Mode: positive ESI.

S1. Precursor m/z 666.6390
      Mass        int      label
  252.2695          6 C17H34N+
  264.2684         23 C18H34N+
  339.2889         24 C21H39O3+
  367.3242         14
  369.3502         22
  618.6146          9
  630.6152         24
  631.5654         42
  648.6292        100 C42H82NO3+ loss of H2O
  649.5795          3
Assignment: Probably Cer 42:1;O3, C42H83NO4, as [M+H]+. This scan alone may not settle the call. Estimated probability 0.75. Retention time: 521 s.

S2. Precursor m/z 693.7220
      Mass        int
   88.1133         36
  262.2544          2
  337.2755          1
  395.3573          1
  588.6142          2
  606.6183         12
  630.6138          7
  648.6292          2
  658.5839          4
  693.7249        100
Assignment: Reads as inorganic or metal-containing ion. This scan alone may not settle the call. Estimated probability 0.78. Retention time: 513 s.

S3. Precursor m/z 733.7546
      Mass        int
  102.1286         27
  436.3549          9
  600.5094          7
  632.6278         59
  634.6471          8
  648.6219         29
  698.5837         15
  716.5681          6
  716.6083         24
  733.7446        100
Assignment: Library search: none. Formula: undetermined. By mass alone: 102.1286 C6H16N+. Retention time: 516 s.

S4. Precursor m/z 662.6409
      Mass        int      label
  252.2684          2
  264.2687         25 C18H34N+
  278.2835         10 C19H36N+
  282.2790          4 C18H36NO+
  614.6230          2
  626.6219         11 C43H80NO+ loss of 2 H2O
  644.6342        100 C43H82NO2+ loss of H2O
  662.6401         40 precursor
Assignment: A weak lead: Cer 43:2;O2, C43H83NO3, [M+H]+. Estimated probability 0.58. Retention time: 518 s.

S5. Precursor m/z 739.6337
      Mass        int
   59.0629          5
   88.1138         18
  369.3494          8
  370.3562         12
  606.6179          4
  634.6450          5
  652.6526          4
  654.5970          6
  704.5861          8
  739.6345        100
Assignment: The ion is C47H83N2O4+. This ion alone may not settle the call. Retention time: 514 s.

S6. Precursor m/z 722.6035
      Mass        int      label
  102.1297          5
  287.2714          3
  301.2167          5 C20H29O2+
  319.2269          3
  369.3515        100  C27H45+
  581.5369          3
  607.5644         22 C39H75O4+
  687.5724          9 C47H75O3+ loss of H2O + NH3
  705.5045         15
  722.6037         56 precursor
Assignment: Probably CE 20:4;O2, C47H76O4, as [M+NH4]+. Estimated probability 0.85. Retention time: 523 s.

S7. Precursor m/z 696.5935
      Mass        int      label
   59.0628         32
   88.1138          5
  293.2080          4
  311.2232          4
  369.3531         33  C27H45+
  579.5327         12 C37H71O4+
  580.5427          4
  581.5418        100
  633.6306          5
  696.5995          5 precursor
Assignment: Ion formula probably C45H78NO4+. Estimated probability 0.73. Retention time: 528 s.

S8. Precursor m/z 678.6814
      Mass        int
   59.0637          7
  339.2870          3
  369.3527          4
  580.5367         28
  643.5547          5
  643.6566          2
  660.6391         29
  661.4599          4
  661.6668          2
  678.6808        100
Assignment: Reads as inorganic or metal-containing ion. Estimated probability 0.80. Retention time: 528 s.

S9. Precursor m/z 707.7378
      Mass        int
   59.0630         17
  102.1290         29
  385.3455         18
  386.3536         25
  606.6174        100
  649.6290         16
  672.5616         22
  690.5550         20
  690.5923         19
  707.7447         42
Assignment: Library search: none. Tentative formulas, best first: C46H95N2O2+ 0.09. Retention time: 516 s.

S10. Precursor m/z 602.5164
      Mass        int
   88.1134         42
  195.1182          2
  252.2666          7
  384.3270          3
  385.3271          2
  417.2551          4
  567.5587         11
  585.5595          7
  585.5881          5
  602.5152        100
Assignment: Ion formula probably C38H68NO4+. This scan alone may not settle the call. Retention time: 531 s.

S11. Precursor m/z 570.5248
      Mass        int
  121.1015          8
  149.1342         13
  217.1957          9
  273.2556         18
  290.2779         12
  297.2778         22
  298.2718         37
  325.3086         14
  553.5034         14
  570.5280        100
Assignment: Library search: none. Formula: undetermined. By mass alone: 121.1015 C9H13+. Retention time: 530 s.

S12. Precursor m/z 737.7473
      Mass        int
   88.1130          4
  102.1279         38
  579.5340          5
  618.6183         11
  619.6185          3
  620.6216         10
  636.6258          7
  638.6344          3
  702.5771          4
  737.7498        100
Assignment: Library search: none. Tentative formulas, best first: C47H97N2O3+ 0.22. By mass alone: 102.1279 C6H16N+, 88.1130 C5H14N+. Retention time: 519 s.

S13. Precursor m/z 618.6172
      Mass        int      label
  236.2385          3 C16H30N+
  238.2545          1 C16H32N+
  250.2537         11 C17H32N+
  252.2698          2 C17H34N+
  264.2675         20
  268.2638          2 C17H34NO+
  282.2805          3 C18H36NO+
  588.6027          3
  600.6072          8 C41H78NO+ loss of H2O
  618.6180        100 precursor
Assignment: The ion is C41H80NO2+. Estimated probability 1.00. Retention time: 523 s.

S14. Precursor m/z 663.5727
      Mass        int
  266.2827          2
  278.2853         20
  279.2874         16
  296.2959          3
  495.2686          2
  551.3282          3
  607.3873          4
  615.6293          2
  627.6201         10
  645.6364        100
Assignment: Ion formula probably C45H75O3+. This scan alone may not settle the call. Some main peaks are unassigned, so the spectrum may be mixed. Retention time: 513 s.

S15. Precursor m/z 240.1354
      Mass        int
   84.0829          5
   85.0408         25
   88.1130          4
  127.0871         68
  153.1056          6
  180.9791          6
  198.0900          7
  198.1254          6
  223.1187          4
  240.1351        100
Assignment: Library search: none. Formula: undetermined. By mass alone: 127.0871 C6H11N2O+, 88.1130 C5H14N+. Retention time: 525 s.

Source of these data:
Organism: Homo sapiens
Treatment: peak exercise
Method: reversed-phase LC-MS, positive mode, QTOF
Clinical group: healthy control
Material: plasma
Project: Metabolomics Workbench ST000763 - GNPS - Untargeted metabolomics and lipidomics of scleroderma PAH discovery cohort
